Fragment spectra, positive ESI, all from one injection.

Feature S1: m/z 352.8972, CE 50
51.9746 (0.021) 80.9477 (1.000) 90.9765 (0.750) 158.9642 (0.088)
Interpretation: Likely inorganic or metal-containing ion. (p = 0.80). Elutes at 500 s.

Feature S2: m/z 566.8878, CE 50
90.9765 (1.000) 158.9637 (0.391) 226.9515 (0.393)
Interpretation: Likely inorganic or metal-containing ion. (p = 0.80). Elutes at 500 s.

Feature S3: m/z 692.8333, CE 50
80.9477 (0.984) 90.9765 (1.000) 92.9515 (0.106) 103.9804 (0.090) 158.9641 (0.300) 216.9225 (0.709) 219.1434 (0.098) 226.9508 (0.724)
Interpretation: Likely inorganic or metal-containing ion. (p = 0.80). Elutes at 501 s.

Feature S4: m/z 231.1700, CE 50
55.0542 (0.182)[C4H7+] 69.0701 (0.112)[C5H9+] 72.0806 (1.000)[C4H10N+] 86.0963 (0.766)[C5H12N+] 93.8977 (0.043)
Interpretation: Tentatively ValylIsoleucine, CCC(C)C(NC(=O)C(N)C(C)C)C(=O)O or a related isomer (C11H22N2O3, [M+H]+). Class: Carboxylic acids and derivatives. (p = 0.55). Elutes at 499 s.

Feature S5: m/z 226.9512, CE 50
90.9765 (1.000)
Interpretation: Likely inorganic or metal-containing ion. (p = 0.65). Elutes at 500 s.

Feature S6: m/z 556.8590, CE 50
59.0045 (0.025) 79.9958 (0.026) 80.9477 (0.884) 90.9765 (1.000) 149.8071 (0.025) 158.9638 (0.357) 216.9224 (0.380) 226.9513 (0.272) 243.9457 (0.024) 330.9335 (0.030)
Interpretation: Likely inorganic or metal-containing ion. (p = 0.80). Elutes at 500 s.

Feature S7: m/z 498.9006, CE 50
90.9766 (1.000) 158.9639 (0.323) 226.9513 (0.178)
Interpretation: Reads as salt cluster ion (C7H3O10F6Na6+). (p = 0.96). Elutes at 500 s.

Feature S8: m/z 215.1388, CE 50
70.0650 (1.000)[C4H8N+] 72.0809 (0.027) 116.0702 (0.023) 215.1400 (0.028)[C10H19N2O3+ (precursor)]
Interpretation: Likely H-Pro-Val-OH, CC(C)C(NC(=O)C1CCCN1)C(=O)O or a close isomer (C10H18N2O3, [M+H]+). Class: Carboxylic acids and derivatives. (p = 0.77). Elutes at 499 s.
Chance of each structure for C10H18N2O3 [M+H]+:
- H-Pro-Val-OH, CC(C)C(NC(=O)C1CCCN1)C(=O)O: 0.77
- something else: 0.23

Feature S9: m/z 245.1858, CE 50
69.0698 (0.106)[C5H9+] 70.0652 (0.092)[C4H8N+] 86.0963 (1.000)[C5H12N+] 135.8802 (0.068)
Interpretation: Tentatively H-Leu-Ile-OH, CCC(C)C(NC(=O)C(N)CC(C)C)C(=O)O or a related isomer (C12H24N2O3, [M+H]+). Class: Carboxylic acids and derivatives. (p = 0.58). Elutes at 498 s.

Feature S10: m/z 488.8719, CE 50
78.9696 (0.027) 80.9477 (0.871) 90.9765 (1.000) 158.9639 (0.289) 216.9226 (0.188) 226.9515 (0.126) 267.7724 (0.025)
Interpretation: Likely inorganic or metal-containing ion. (p = 0.80). Elutes at 500 s.

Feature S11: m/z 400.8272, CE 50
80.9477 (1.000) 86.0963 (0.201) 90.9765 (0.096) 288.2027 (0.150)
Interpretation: Likely inorganic or metal-containing ion. A better scan would help confirm this. (p = 0.78). Elutes at 498 s.

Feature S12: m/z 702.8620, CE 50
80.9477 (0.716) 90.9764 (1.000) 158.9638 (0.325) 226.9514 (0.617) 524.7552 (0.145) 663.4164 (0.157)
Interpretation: Reads as salt cluster ion (C10O10F15Na6+). (p = 0.59). Elutes at 501 s.

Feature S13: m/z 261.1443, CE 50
81.9735 (0.039) 84.0442 (0.106)[C4H6NO+] 86.0963 (1.000)[C5H12N+] 148.0605 (0.111)[C5H10NO4+]
Interpretation: Likely Leu-Glu, CC(C)CC(N)C(=O)NC(CCC(=O)O)C(=O)O or a close isomer (C11H20N2O5, [M+H]+). Class: Carboxylic acids and derivatives. (p = 0.88). Elutes at 498 s.
Chance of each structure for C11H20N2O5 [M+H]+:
- Leu-Glu, CC(C)CC(N)C(=O)NC(CCC(=O)O)C(=O)O: 0.88
- something else: 0.12

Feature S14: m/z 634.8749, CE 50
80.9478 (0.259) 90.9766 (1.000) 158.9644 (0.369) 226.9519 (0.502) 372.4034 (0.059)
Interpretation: Likely inorganic or metal-containing ion. (p = 0.80). Elutes at 501 s.

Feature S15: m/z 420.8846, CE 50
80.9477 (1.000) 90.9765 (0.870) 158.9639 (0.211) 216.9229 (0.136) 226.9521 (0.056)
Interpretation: Likely inorganic or metal-containing ion. (p = 0.80). Elutes at 500 s.

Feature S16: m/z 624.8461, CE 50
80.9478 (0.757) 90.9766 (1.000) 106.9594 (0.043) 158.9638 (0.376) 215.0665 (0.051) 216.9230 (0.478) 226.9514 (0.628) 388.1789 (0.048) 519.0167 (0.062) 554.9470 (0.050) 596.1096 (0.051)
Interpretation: Likely inorganic or metal-containing ion. (p = 0.80). Elutes at 501 s.

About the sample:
Organism or sample type: Escherichia coli
MS platform: Thermo Orbitrap Exploris 240
Sample: dose: 4x MIC; strain: clinical isolate; time: 0 h; material: culture supernatant
Data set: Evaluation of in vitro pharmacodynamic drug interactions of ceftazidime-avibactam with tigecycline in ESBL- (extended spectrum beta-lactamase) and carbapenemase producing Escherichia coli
